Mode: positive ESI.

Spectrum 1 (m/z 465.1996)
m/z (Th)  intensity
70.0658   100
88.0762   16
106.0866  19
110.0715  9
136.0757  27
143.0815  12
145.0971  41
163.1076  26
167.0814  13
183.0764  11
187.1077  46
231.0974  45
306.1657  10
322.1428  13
Tentative composition C21H29N4O8+. This spectrum alone may not be enough to confirm it. Estimated probability 0.54. RT = 7.4 min.
Peak assignments: 306.1657 C12H24N3O6+; 231.0974 C9H15N2O5+; 187.1077 C8H15N2O3+; 183.0764 C8H11N2O3+; 167.0814 C8H11N2O2+; 163.1076 C6H15N2O3+; 145.0971 C6H13N2O2+; 143.0815 C6H11N2O2+; 136.0757 C8H10NO+; 110.0715 C5H8N3+; 106.0866 C4H12NO2+; 88.0762 C4H10NO+; 70.0658 C4H8N+

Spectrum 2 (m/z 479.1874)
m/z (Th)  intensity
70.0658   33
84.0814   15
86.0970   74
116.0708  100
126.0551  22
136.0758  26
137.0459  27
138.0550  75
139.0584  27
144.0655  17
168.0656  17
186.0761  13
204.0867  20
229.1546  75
Tentative composition C19H31N2O12+. Estimated probability 0.81. RT = 7.2 min.
Peak assignments: 229.1546 C11H21N2O3+; 204.0867 C8H14NO5+; 186.0761 C8H12NO4+; 168.0656 C8H10NO3+; 144.0655 C6H10NO3+; 138.0550 C7H8NO2+; 136.0758 C8H10NO+; 126.0551 C6H8NO2+; 116.0708 C5H10NO2+; 86.0970 C5H12N+; 84.0814 C5H10N+; 70.0658 C4H8N+

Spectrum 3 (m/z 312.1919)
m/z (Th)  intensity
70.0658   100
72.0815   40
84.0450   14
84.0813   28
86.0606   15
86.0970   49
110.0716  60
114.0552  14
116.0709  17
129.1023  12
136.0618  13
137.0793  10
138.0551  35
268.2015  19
Ion C15H26N3O4+, likely [M+H]+ of C15H25N3O4; structure open. This scan alone may not settle the call. Estimated probability 0.81. RT = 7.2 min.
Peak assignments: 268.2015 C14H26N3O2+ (CO2 lost); 138.0551 C7H8NO2+; 129.1023 C6H13N2O+; 116.0709 C5H10NO2+; 114.0552 C5H8NO2+; 110.0716 C5H8N3+; 86.0970 C5H12N+; 86.0606 C4H8NO+; 84.0813 C5H10N+; 84.0450 C4H6NO+; 72.0815 C4H10N+; 70.0658 C4H8N+

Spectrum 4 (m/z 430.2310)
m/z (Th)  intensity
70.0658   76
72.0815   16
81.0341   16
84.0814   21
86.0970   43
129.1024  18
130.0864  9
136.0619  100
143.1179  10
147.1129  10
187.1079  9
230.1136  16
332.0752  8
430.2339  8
Fragments with one fitting formula: 147.1129 C6H15N2O2+, 143.1179 C7H15N2O+, 136.0619 C5H6N5+, 130.0864 C6H12NO2+, 129.1024 C6H13N2O+, 86.0970 C5H12N+, 84.0814 C5H10N+, 81.0341 C5H5O+, 72.0815 C4H10N+. RT = 7.3 min

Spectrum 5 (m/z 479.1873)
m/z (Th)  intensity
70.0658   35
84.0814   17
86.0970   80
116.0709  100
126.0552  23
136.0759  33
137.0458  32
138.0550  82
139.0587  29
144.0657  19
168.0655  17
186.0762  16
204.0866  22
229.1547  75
Tentative composition C19H31N2O12+. Estimated probability 0.81. RT = 7.2 min.
Peak assignments: 229.1547 C11H21N2O3+; 204.0866 C8H14NO5+; 186.0762 C8H12NO4+; 168.0655 C8H10NO3+; 144.0657 C6H10NO3+; 138.0550 C7H8NO2+; 136.0759 C8H10NO+; 126.0552 C6H8NO2+; 116.0709 C5H10NO2+; 86.0970 C5H12N+; 84.0814 C5H10N+; 70.0658 C4H8N+

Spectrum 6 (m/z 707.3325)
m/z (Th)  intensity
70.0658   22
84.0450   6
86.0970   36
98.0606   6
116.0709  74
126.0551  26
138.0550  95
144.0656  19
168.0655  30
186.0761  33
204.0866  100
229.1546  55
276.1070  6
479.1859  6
Ion C30H51N4O15+, likely [M+H]+ of C30H50N4O15; structure open. Estimated probability 0.80. RT = 7.4 min.
Peak assignments: 229.1546 C11H21N2O3+; 204.0866 C8H14NO5+; 186.0761 C8H12NO4+; 168.0655 C8H10NO3+; 144.0656 C6H10NO3+; 138.0550 C7H8NO2+; 126.0551 C6H8NO2+; 116.0709 C5H10NO2+; 98.0606 C5H8NO+; 86.0970 C5H12N+; 84.0450 C4H6NO+; 70.0658 C4H8N+

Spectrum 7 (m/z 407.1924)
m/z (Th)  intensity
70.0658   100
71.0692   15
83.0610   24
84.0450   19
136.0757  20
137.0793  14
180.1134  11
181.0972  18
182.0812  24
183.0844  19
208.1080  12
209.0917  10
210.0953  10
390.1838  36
Tentatively Gln-Pro-Tyr, NC(=O)CCC(N)C(=O)N1CCCC1C(=O)NC(Cc1ccc(O)cc1)C(=O)O or a related isomer (C19H26N4O6, [M+H]+). Estimated probability 0.51. RT = 7.2 min.
Peak assignments: 209.0917 C10H13N2O3+; 208.1080 C10H14N3O2+; 182.0812 C9H12NO3+; 181.0972 C9H13N2O2+; 180.1134 C9H14N3O+; 136.0757 C8H10NO+; 84.0450 C4H6NO+; 83.0610 C4H7N2+; 70.0658 C4H8N+
Structure candidates for C19H26N4O6 [M+H]+, most likely first: Gln-Pro-Tyr, NC(=O)CCC(N)C(=O)N1CCCC1C(=O)NC(Cc1ccc(O)cc1)C(=O)O 0.20; other 0.80

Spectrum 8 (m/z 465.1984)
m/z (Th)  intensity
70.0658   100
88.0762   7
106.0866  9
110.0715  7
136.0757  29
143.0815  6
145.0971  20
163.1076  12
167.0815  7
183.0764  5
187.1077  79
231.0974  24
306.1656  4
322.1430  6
Tentative composition C21H29N4O8+. This spectrum alone may not be enough to confirm it. Estimated probability 0.55. RT = 7.3 min.
Peak assignments: 306.1656 C12H24N3O6+; 231.0974 C9H15N2O5+; 187.1077 C8H15N2O3+; 183.0764 C8H11N2O3+; 167.0815 C8H11N2O2+; 163.1076 C6H15N2O3+; 145.0971 C6H13N2O2+; 143.0815 C6H11N2O2+; 136.0757 C8H10NO+; 110.0715 C5H8N3+; 106.0866 C4H12NO2+; 88.0762 C4H10NO+; 70.0658 C4H8N+

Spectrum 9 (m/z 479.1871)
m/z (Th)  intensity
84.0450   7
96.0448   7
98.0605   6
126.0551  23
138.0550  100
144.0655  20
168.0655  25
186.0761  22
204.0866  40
Likely (NAG)(NAM)-None, CC(=O)NC1C(OC2C(CO)OC(O)C(NC(C)=O)C2OC(C)C(=O)O)OC(CO)C(O)C1O or a close isomer (C19H32N2O13, [M+H-H2O]+). Class: Organooxygen compounds. Estimated probability 0.82. RT = 7.1 min.
Peak assignments: 204.0866 C8H14NO5+; 186.0761 C8H12NO4+; 168.0655 C8H10NO3+; 144.0655 C6H10NO3+; 138.0550 C7H8NO2+; 126.0551 C6H8NO2+; 98.0605 C5H8NO+; 96.0448 C5H6NO+; 84.0450 C4H6NO+
Structure candidates, most likely first: (NAG)(NAM)-None, CC(=O)NC1C(OC2C(CO)OC(O)C(NC(C)=O)C2OC(C)C(=O)O)OC(CO)C(O)C1O as [M+H-H2O]+ 0.24; (NAG)(anNAM)-None, CC(=O)NC1C(OC2C3COC(O3)C(NC(C)=O)C2OC(C)C(=O)O)OC(CO)C(O)C1O as [M+H]+ 0.07; beta-MurNAc-(1->4)-GlcpNAc, CC(=O)NC1C(O)OC(CO)C(OC2OC(CO)C(O)C(OC(C)C(=O)O)C2NC(C)=O)C1O as [M+H-H2O]+ 0.07; CC(=O)NC1C(OC(=O)C(C)OC2C(O)C(CO)OC(O)C2NC(C)=O)OC(CO)C(O)C1O as [M+H-H2O]+ 0.03; other 0.59

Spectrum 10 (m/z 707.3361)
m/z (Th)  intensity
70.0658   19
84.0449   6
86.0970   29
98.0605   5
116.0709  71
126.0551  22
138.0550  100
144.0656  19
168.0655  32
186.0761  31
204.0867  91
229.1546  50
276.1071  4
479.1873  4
Ion C30H51N4O15+, likely [M+H]+ of C30H50N4O15; structure open. Estimated probability 0.80. RT = 7.3 min.
Peak assignments: 479.1873 C19H31N2O12+; 229.1546 C11H21N2O3+; 204.0867 C8H14NO5+; 186.0761 C8H12NO4+; 168.0655 C8H10NO3+; 144.0656 C6H10NO3+; 138.0550 C7H8NO2+; 126.0551 C6H8NO2+; 116.0709 C5H10NO2+; 98.0605 C5H8NO+; 86.0970 C5H12N+; 84.0449 C4H6NO+; 70.0658 C4H8N+

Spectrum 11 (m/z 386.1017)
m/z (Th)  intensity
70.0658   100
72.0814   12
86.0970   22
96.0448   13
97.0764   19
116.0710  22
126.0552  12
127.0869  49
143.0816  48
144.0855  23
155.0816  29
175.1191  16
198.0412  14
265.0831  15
Candidate ion formulas, none certain: C15H20N3O7S+ 0.58. Top candidate: [M+H]+ of C15H19N3O7S. Assuming C15H20N3O7S+: main product ions: 265.0831 C12H13N2O5+, 155.0816 C7H11N2O2+, 143.0816 C6H11N2O2+, 127.0869 C6H11N2O+, 126.0552 C6H8NO2+, 116.0710 C5H10NO2+, 97.0764 C5H9N2+, 96.0448 C5H6NO+, 86.0970 C5H12N+, 72.0814 C4H10N+, 70.0658 C4H8N+. RT = 6.8 min

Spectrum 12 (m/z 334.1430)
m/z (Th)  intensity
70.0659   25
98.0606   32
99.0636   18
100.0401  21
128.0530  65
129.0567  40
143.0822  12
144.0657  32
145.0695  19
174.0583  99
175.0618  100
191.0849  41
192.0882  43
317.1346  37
Ion C13H24N3O5S+, likely [M+H]+ of C13H23N3O5S; structure open. Class: Carboxylic acids and derivatives. This scan alone may not settle the call. Estimated probability 0.89. RT = 6.6 min.
Peak assignments: 191.0849 C7H15N2O2S+; 174.0583 C7H12NO2S+; 144.0657 C6H10NO3+; 143.0822 C6H11N2O2+; 129.0567 C9H7N+•; 128.0530 C6H10NS+; 100.0401 C4H6NO2+; 98.0606 C5H8NO+; 70.0659 C4H8N+
Structure candidates for C13H23N3O5S [M+H]+, most likely first: CC1(C)SC(CNC(=O)CCCC(N)C(=O)O)NC1C(=O)O (in silico) 0.14; other 0.86

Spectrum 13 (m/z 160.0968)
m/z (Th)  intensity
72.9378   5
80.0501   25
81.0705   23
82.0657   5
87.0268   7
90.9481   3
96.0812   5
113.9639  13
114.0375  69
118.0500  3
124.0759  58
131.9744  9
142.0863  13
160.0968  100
Ion C7H14NO3+, likely [M+H]+ of C7H13NO3; structure open. Estimated probability 0.85. RT = 6.9 min.
Peak assignments: 160.0968 C7H14NO3+ (precursor); 142.0863 C7H12NO2+ (H2O lost); 124.0759 C7H10NO+ (2 H2O lost); 118.0500 C4H8NO3+ (C3H6 lost); 96.0812 C6H10N+ (CH2O2 + H2O lost); 82.0657 C5H8N+ (C2H6O3 lost); 81.0705 C6H9+ (CH5NO3 lost); 80.0501 C5H6N+ (C2H8O3 lost)

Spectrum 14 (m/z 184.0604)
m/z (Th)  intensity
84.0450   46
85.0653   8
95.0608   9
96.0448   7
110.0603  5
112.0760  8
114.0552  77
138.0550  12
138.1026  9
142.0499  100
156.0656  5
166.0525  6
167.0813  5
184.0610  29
Tentatively 1-(2-carboxyethyl)-5-oxopyrrolidine-2-carboxylic acid, O=C(O)CCN1C(=O)CCC1C(=O)O (C8H11NO5, [M+H-H2O]+). Class: Carboxylic acids and derivatives. Estimated probability 0.53. RT = 7.0 min.
Peak assignments: 184.0610 C8H10NO4+ (precursor); 156.0656 C7H10NO3+ (CO lost); 142.0499 C6H8NO3+ (C2H2O lost); 138.0550 C7H8NO2+ (CH2O2 lost); 114.0552 C5H8NO2+ (C3H2O2 lost); 112.0760 C6H10NO+ (C2O3 lost); 110.0603 C6H8NO+ (C2H2O3 lost); 96.0448 C5H6NO+ (C3H4O3 lost); 85.0653 C5H9O+ (C3HNO3 lost); 84.0450 C4H6NO+
Structure candidates, most likely first: 1-(2-carboxyethyl)-5-oxopyrrolidine-2-carboxylic acid, O=C(O)CCN1C(=O)CCC1C(=O)O as [M+H-H2O]+ 0.53; 2-(1-carboxyethylamino)pentanedioic acid, CC(NC(CCC(=O)O)C(=O)O)C(=O)O as [M+H-2H2O]+ 0.04; other 0.43

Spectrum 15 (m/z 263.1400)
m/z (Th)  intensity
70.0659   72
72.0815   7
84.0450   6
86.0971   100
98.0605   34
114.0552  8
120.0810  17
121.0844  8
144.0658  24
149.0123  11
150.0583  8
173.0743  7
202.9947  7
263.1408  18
Fragments with one fitting formula: 144.0658 C6H10NO3+, 120.0810 C8H10N+, 114.0552 C5H8NO2+, 98.0605 C5H8NO+, 86.0971 C5H12N+, 84.0450 C4H6NO+, 72.0815 C4H10N+. RT = 6.7 min

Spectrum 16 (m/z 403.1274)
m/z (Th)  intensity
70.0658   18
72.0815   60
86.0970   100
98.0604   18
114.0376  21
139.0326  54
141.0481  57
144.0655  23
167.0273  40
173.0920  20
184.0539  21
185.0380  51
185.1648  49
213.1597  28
Fragments with one fitting formula: 173.0920 C7H13N2O3+, 144.0655 C6H10NO3+, 98.0604 C5H8NO+, 86.0970 C5H12N+, 72.0815 C4H10N+, 70.0658 C4H8N+. Candidate ion formulas, none certain: C15H23N4O7S+ 0.11. RT = 7.0 min

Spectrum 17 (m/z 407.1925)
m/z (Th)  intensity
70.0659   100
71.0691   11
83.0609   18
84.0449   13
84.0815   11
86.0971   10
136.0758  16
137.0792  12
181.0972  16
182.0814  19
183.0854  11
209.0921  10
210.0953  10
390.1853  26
Tentatively Gln-Pro-Tyr, NC(=O)CCC(N)C(=O)N1CCCC1C(=O)NC(Cc1ccc(O)cc1)C(=O)O or a related isomer (C19H26N4O6, [M+H]+). Estimated probability 0.51. RT = 7.2 min.
Peak assignments: 209.0921 C10H13N2O3+; 182.0814 C9H12NO3+; 181.0972 C9H13N2O2+; 136.0758 C8H10NO+; 86.0971 C5H12N+; 84.0815 C5H10N+; 84.0449 C4H6NO+; 83.0609 C4H7N2+; 70.0659 C4H8N+
Structure candidates for C19H26N4O6 [M+H]+, most likely first: Gln-Pro-Tyr, NC(=O)CCC(N)C(=O)N1CCCC1C(=O)NC(Cc1ccc(O)cc1)C(=O)O 0.20; other 0.80

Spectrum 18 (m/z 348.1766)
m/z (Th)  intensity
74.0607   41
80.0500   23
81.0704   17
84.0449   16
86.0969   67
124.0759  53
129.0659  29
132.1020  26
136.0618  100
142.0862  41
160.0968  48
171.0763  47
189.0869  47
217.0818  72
Tentative composition C14H26N3O7+. Estimated probability 0.57. RT = 6.9 min.
Peak assignments: 217.0818 C8H13N2O5+; 189.0869 C7H13N2O4+; 171.0763 C7H11N2O3+; 160.0968 C7H14NO3+; 142.0862 C7H12NO2+; 132.1020 C6H14NO2+; 129.0659 C5H9N2O2+; 124.0759 C7H10NO+; 86.0969 C5H12N+; 84.0449 C4H6NO+; 81.0704 C6H9+; 80.0500 C5H6N+; 74.0607 C3H8NO+
Structure candidates for C14H25N3O7 [M+H]+, most likely first: Thr-Asp-Ile, CCC(C)C(NC(=O)C(CC(=O)O)NC(=O)C(N)C(C)O)C(=O)O 0.15; Ser-Glu-Leu, CC(C)CC(NC(=O)C(CCC(=O)O)NC(=O)C(N)CO)C(=O)O 0.06; Leu-Asp-Thr, CC(C)CC(N)C(=O)NC(CC(=O)O)C(=O)NC(C(=O)O)C(C)O 0.05; Ser-Glu-Ile, CCC(C)C(NC(=O)C(CCC(=O)O)NC(=O)C(N)CO)C(=O)O 0.05; Thr-Asp-Leu, CC(C)CC(NC(=O)C(CC(=O)O)NC(=O)C(N)C(C)O)C(=O)O 0.04; other 0.65

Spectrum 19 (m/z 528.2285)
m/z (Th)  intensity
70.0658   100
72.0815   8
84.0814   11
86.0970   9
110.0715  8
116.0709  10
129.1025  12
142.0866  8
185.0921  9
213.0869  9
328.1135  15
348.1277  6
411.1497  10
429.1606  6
Ion C22H34N5O10+, likely [M+H]+ of C22H33N5O10; structure open. Estimated probability 0.87. RT = 7.4 min.
Peak assignments: 328.1135 C13H18N3O7+; 213.0869 C9H13N2O4+; 185.0921 C8H13N2O3+; 142.0866 C7H12NO2+; 129.1025 C6H13N2O+; 116.0709 C5H10NO2+; 110.0715 C5H8N3+; 86.0970 C5H12N+; 84.0814 C5H10N+; 72.0815 C4H10N+; 70.0658 C4H8N+

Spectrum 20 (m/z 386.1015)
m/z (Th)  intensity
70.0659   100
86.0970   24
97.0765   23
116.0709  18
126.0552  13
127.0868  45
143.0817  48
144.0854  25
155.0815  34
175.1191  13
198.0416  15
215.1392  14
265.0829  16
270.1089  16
Fragments with one fitting formula: 155.0815 C7H11N2O2+, 143.0817 C6H11N2O2+, 127.0868 C6H11N2O+, 126.0552 C6H8NO2+, 116.0709 C5H10NO2+, 97.0765 C5H9N2+, 86.0970 C5H12N+. RT = 6.7 min

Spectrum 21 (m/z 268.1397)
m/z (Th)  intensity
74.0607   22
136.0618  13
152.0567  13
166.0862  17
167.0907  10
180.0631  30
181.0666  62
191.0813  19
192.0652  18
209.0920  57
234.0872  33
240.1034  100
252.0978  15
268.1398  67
Fragments with one fitting formula: 136.0618 C5H6N5+, 74.0607 C3H8NO+. RT = 6.6 min

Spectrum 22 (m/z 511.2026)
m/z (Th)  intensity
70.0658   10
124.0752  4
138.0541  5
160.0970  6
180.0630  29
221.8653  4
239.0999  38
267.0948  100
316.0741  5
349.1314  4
Tentative composition C20H32N4NaO10+. Estimated probability 0.56. RT = 6.9 min.
Peak assignments: 180.0630 C7H11NNaO3+; 160.0970 C7H14NO3+; 124.0752 C7H10NO+; 70.0658 C4H8N+

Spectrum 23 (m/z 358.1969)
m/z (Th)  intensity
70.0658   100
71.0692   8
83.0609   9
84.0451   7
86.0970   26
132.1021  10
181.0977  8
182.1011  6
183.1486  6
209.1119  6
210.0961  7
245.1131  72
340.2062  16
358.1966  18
Tentatively Ile-Pro-Glu, CCC(C)C(N)C(=O)N1CCCC1C(=O)NC(CCC(=O)O)C(=O)O or a related isomer (C16H27N3O6, [M+H]+). Estimated probability 0.52. RT = 7.0 min.
Peak assignments: 358.1966 C16H28N3O6+ (precursor); 245.1131 C10H17N2O5+; 183.1486 C10H19N2O+; 181.0977 C9H13N2O2+; 132.1021 C6H14NO2+; 86.0970 C5H12N+; 84.0451 C4H6NO+; 83.0609 C4H7N2+; 70.0658 C4H8N+
Structure candidates for C16H27N3O6 [M+H]+, most likely first: Ile-Pro-Glu, CCC(C)C(N)C(=O)N1CCCC1C(=O)NC(CCC(=O)O)C(=O)O 0.12; Leu-Pro-Glu, CC(C)CC(N)C(=O)N1CCCC1C(=O)NC(CCC(=O)O)C(=O)O 0.10; other 0.78

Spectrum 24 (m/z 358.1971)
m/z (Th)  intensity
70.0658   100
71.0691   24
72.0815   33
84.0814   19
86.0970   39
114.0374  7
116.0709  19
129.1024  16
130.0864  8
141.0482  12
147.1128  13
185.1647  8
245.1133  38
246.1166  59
Tentatively Ile-Pro-Glu, CCC(C)C(N)C(=O)N1CCCC1C(=O)NC(CCC(=O)O)C(=O)O or a related isomer (C16H27N3O6, [M+H]+). Estimated probability 0.50. RT = 7.2 min.
Peak assignments: 245.1133 C10H17N2O5+; 185.1647 C10H21N2O+; 147.1128 C6H15N2O2+; 130.0864 C6H12NO2+; 129.1024 C6H13N2O+; 116.0709 C5H10NO2+; 86.0970 C5H12N+; 84.0814 C5H10N+; 72.0815 C4H10N+; 70.0658 C4H8N+
Structure candidates for C16H27N3O6 [M+H]+, most likely first: Ile-Pro-Glu, CCC(C)C(N)C(=O)N1CCCC1C(=O)NC(CCC(=O)O)C(=O)O 0.08; Leu-Pro-Glu, CC(C)CC(N)C(=O)N1CCCC1C(=O)NC(CCC(=O)O)C(=O)O 0.04; other 0.88

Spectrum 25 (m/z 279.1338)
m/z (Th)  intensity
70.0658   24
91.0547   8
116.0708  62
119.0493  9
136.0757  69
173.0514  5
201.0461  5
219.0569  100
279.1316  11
Tentatively tyrosyl-proline, NC(Cc1ccc(O)cc1)C(=O)N1CCCC1C(=O)O or a related isomer (C14H18N2O4, [M+H]+). Class: Carboxylic acids and derivatives. Estimated probability 0.70. RT = 6.6 min.
Peak assignments: 279.1316 C14H19N2O4+ (precursor); 136.0757 C8H10NO+; 119.0493 C8H7O+; 116.0708 C5H10NO2+; 91.0547 C7H7+; 70.0658 C4H8N+
Structure candidates for C14H18N2O4 [M+H]+, most likely first: tyrosyl-proline, NC(Cc1ccc(O)cc1)C(=O)N1CCCC1C(=O)O 0.70; other 0.30

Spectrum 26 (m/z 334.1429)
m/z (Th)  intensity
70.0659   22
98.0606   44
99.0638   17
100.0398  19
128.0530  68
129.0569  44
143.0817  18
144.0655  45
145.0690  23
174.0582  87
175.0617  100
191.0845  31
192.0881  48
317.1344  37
Tentative composition C12H21N4O7+. The selected precursor is its M+1 isotope peak. RT = 6.7 min

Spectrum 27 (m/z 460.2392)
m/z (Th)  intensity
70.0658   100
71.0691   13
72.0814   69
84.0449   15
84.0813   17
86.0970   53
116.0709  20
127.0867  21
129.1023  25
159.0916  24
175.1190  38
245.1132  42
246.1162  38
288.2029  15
Tentative composition C19H34N5O8+. This scan alone may not settle the call. Estimated probability 0.73. RT = 7.2 min.
Peak assignments: 288.2029 C12H26N5O3+; 246.1162 C17H14N2+•; 245.1132 C10H17N2O5+; 175.1190 C6H15N4O2+; 159.0916 C10H11N2+; 129.1023 C6H13N2O+; 127.0867 C6H11N2O+; 116.0709 C5H10NO2+; 86.0970 C5H12N+; 84.0813 C5H10N+; 84.0449 C4H6NO+; 72.0814 C4H10N+; 70.0658 C4H8N+

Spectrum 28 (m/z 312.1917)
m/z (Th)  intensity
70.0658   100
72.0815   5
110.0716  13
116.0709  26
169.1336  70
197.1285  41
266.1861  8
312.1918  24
Tentatively Pro-Val-Pro, CC(C)C(NC(=O)C1CCCN1)C(=O)N1CCCC1C(=O)O or a related isomer (C15H25N3O4, [M+H]+). Class: Carboxylic acids and derivatives. Estimated probability 0.62. RT = 7.1 min.
Peak assignments: 312.1918 C15H26N3O4+ (precursor); 266.1861 C14H24N3O2+ (CH2O2 lost); 197.1285 C10H17N2O2+; 169.1336 C9H17N2O+; 116.0709 C5H10NO2+; 110.0716 C5H8N3+; 72.0815 C4H10N+; 70.0658 C4H8N+
Structure candidates for C15H25N3O4 [M+H]+, most likely first: Pro-Val-Pro, CC(C)C(NC(=O)C1CCCN1)C(=O)N1CCCC1C(=O)O 0.62; Val-pro-pro, CC(C)C(N)C(=O)N1CCCC1C(=O)N1CCCC1C(=O)O 0.06; other 0.32

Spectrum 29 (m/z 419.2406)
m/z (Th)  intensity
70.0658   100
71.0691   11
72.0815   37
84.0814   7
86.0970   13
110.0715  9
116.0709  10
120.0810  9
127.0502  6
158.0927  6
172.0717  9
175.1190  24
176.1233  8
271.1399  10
Fragments with one fitting formula: 172.0717 C6H10N3O3+, 158.0927 C6H12N3O2+, 127.0502 C5H7N2O2+, 120.0810 C8H10N+, 116.0709 C5H10NO2+, 110.0715 C5H8N3+, 86.0970 C5H12N+, 84.0814 C5H10N+, 72.0815 C4H10N+. RT = 7.3 min

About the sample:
Source: Streptomyces clavuligerus
Instrument: Q Exactive
Genotype: nocE overexpression
Extract: methanol
Dataset: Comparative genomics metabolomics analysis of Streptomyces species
